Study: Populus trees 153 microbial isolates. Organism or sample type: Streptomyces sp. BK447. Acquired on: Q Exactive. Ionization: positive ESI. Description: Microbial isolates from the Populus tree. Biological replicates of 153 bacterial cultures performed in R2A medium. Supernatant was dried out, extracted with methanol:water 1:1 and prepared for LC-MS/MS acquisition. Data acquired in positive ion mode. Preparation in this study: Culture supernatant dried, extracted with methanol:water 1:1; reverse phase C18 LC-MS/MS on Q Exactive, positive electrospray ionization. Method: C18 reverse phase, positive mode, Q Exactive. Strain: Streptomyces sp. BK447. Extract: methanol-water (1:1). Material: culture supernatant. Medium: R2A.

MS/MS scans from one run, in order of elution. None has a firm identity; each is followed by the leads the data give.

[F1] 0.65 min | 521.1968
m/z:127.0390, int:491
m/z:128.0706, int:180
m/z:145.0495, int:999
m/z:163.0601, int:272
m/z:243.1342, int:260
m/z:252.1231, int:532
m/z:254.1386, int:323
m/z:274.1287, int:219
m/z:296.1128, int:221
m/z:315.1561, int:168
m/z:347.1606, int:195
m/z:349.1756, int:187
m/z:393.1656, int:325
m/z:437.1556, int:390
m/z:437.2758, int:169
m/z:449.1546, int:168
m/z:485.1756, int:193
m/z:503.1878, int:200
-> Best ion formula, uncertain: C21H33N2O13+.
Fragment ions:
127.0390 C6H7O3+
128.0706 C6H10NO2+
145.0495 C6H9O4+
163.0601 C6H11O5+
243.1342 C11H19N2O4+
252.1231 C13H18NO4+
254.1386 C13H20NO4+
274.1287 C12H20NO6+
296.1128 C14H18NO6+
315.1561 C14H23N2O6+
347.1606 C18H23N2O5+
349.1756 C18H25N2O5+
393.1656 C19H25N2O7+
437.1556 C20H25N2O9+
449.1546 C21H25N2O9+
485.1756 C21H29N2O11+
503.1878 C21H31N2O12+

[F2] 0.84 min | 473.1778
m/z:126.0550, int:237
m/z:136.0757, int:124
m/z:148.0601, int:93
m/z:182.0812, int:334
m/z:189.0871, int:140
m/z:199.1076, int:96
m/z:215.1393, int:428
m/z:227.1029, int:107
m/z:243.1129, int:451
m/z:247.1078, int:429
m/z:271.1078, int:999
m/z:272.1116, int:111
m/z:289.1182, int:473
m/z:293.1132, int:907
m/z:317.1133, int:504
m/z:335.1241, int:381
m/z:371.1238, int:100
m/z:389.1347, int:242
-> C20H29N2O11+; most likely C20H28N2O11 as [M+H]+. No structure assigned.
Fragment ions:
126.0550 C6H8NO2+
136.0757 C8H10NO+
148.0601 C5H10NO4+
182.0812 C9H12NO3+
189.0871 C7H13N2O4+
199.1076 C9H15N2O3+
215.1393 C10H19N2O3+
227.1029 C10H15N2O4+
243.1129 C14H15N2O2+
247.1078 C13H15N2O3+
289.1182 C15H17N2O4+
293.1132 C14H17N2O5+
335.1241 C16H19N2O6+
371.1238 C19H19N2O6+
389.1347 C19H21N2O7+

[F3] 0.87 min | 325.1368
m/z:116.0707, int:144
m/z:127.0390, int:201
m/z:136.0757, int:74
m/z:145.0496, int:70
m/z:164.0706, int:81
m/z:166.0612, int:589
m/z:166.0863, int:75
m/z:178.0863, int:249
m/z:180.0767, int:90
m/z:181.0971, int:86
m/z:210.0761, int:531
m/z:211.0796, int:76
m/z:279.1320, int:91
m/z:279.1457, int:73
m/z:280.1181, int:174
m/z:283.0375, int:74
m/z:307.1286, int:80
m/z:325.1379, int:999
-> Losses from the precursor: CH2O2 to 279.1320. By mass alone: 136.0757 C8H10NO+, 127.0390 C6H7O3+, 116.0707 C5H10NO2+. No formula scored well. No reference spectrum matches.

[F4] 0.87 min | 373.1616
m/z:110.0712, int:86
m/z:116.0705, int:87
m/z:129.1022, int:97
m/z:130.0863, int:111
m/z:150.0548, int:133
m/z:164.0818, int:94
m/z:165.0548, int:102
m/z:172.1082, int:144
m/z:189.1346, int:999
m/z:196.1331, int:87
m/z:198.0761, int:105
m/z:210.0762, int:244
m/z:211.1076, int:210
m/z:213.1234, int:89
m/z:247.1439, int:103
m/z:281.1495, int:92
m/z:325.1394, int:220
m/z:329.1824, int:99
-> Tentative formulas, best first: C17H21N6O4+, score 0.63. The first would be C17H20N6O4 as [M+H]+. If C17H21N6O4+: fragment formulas: 247.1439 C14H19N2O2+, 213.1234 C10H17N2O3+, 211.1076 C10H15N2O3+, 210.0762 C10H12NO4+, 198.0761 C9H12NO4+, 196.1331 C11H18NO2+, 172.1082 C7H14N3O2+, 165.0548 C9H9O3+, 164.0818 C8H10N3O+, 150.0548 C8H8NO2+, 130.0863 C6H12NO2+, 129.1022 C6H13N2O+, 116.0705 C5H10NO2+, 110.0712 C5H8N3+. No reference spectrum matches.

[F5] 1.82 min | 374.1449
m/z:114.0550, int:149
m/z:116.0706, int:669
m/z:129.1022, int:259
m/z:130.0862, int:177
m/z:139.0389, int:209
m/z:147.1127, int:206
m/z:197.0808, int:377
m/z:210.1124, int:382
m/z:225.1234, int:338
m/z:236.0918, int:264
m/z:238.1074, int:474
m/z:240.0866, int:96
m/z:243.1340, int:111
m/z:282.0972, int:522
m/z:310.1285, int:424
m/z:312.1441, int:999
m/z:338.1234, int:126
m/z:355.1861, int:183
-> Best ion formula, uncertain: C16H24NO9+.
Fragment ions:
114.0550 C5H8NO2+
116.0706 C5H10NO2+
130.0862 C6H12NO2+
139.0389 C7H7O3+
197.0808 C10H13O4+
210.1124 C11H16NO3+
236.0918 C12H14NO4+
238.1074 C12H16NO4+
240.0866 C11H14NO5+
282.0972 C13H16NO6+
310.1285 C15H20NO6+
312.1441 C15H22NO6+
338.1234 C16H20NO7+

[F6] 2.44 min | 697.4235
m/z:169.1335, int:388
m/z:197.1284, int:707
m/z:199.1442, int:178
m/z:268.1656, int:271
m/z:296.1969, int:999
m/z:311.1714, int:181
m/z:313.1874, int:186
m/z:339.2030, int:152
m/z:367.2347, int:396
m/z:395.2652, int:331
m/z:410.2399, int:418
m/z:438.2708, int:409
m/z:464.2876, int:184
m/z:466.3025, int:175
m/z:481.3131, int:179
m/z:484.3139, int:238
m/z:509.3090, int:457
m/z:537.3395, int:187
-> Best ion formula, uncertain: C32H57N8O9+.
Fragment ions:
169.1335 C9H17N2O+
197.1284 C10H17N2O2+
199.1442 C10H19N2O2+
268.1656 C13H22N3O3+
296.1969 C15H26N3O3+
484.3139 C23H42N5O6+
509.3090 C24H41N6O6+
537.3395 C26H45N6O6+

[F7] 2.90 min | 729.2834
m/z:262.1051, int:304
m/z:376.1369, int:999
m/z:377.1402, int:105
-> C34H46N2NaO14+; most likely C17H23NO7 as [2M+Na]+. No structure assigned. Likely class: Carboxylic acids and derivatives. Another ion of the same compound would help confirm this.
Fragment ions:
262.1051 C12H17NNaO4+
376.1369 C17H23NNaO7+
